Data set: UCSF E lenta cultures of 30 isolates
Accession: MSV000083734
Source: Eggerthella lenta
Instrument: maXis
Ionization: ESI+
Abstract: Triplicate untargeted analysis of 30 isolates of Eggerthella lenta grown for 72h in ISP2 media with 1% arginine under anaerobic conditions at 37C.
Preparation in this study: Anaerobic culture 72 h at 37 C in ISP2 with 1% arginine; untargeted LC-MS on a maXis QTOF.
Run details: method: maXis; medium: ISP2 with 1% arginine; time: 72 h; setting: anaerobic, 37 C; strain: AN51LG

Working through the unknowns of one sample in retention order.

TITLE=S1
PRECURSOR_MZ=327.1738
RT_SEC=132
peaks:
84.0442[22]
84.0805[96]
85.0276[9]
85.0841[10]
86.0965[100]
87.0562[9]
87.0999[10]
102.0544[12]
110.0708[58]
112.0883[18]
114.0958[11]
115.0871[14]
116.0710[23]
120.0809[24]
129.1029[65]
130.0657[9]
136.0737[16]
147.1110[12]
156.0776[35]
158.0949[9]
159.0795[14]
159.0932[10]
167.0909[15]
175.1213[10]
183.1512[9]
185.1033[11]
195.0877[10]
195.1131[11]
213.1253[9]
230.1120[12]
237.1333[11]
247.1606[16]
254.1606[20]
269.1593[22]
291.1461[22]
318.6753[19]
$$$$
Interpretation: Neutral losses: C6H12O6 to 147.1110. By mass alone: 129.1029 C6H13N2O+, 120.0809 C8H10N+, 116.0710 C5H10NO2+, 115.0871 C5H11N2O+, 110.0708 C5H8N3+, 102.0544 C4H8NO2+, 87.0562 C3H7N2O+, 86.0965 C5H12N+, 84.0805 C5H10N+, 84.0442 C4H6NO+. No confident formula. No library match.

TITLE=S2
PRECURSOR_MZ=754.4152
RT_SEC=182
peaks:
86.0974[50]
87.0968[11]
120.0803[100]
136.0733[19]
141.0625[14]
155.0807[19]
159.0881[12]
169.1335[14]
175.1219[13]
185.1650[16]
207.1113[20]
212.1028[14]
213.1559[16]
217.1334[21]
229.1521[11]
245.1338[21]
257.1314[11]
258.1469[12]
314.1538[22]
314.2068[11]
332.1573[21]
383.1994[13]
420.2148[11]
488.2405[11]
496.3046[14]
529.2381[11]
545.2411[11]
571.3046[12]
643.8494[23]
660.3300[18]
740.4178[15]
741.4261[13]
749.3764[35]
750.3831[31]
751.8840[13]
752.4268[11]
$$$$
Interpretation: By mass alone: 120.0803 C8H10N+, 86.0974 C5H12N+. No confident formula. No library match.

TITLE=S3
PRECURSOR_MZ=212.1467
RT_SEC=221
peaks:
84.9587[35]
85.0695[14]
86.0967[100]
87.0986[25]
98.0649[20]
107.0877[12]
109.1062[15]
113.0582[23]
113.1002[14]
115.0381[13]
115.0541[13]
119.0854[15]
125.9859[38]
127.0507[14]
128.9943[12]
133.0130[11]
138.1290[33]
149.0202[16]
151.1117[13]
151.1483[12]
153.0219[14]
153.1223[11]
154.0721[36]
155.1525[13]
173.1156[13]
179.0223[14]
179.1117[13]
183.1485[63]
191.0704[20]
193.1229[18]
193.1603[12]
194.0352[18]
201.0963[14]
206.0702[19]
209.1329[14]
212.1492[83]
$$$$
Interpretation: By mass alone: 151.1483 C11H19+, 138.1290 C9H16N+, 86.0967 C5H12N+. No confident formula. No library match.

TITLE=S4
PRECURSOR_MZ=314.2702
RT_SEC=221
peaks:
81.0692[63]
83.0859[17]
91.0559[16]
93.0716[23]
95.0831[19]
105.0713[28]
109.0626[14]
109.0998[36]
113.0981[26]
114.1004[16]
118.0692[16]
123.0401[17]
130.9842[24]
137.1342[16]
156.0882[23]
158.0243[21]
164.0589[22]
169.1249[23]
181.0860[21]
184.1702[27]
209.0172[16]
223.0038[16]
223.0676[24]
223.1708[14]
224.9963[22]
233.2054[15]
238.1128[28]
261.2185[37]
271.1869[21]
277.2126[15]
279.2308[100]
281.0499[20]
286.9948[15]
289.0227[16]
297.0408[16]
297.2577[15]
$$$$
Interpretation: Ion formula probably C18H36NO3+. Much of the strong signal is not assigned to this ion.

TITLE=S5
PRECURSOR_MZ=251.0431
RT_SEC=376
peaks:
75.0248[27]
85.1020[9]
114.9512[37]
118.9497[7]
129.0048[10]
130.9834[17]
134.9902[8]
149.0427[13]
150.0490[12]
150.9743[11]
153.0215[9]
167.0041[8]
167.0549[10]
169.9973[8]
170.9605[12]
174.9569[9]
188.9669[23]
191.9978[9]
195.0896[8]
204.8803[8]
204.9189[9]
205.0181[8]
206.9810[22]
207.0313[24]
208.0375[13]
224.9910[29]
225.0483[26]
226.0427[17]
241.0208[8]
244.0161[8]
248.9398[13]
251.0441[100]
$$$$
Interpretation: Neutral losses: HNCO to 208.0375. No confident formula. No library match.

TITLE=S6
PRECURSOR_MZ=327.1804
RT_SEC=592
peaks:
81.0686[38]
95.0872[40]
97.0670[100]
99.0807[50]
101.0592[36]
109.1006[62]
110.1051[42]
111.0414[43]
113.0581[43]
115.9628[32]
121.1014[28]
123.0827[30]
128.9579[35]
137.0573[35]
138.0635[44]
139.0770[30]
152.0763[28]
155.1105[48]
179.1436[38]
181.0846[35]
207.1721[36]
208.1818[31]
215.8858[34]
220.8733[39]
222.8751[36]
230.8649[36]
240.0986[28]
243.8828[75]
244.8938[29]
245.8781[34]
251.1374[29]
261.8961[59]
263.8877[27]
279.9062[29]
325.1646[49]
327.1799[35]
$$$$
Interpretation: Ion formula probably C16H24N4NaO2+.
